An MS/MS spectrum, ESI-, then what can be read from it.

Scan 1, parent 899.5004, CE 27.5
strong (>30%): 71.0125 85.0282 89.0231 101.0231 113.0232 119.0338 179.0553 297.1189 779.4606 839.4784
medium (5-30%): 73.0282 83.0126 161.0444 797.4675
Ion formula C46H75O17-; adduct and structure open.

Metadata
Study organism: Citrus trifoliata
MS platform: Q Exactive
Title: Reference metabolome of Citrus trifoliata, several tissues, redundant spectra removed
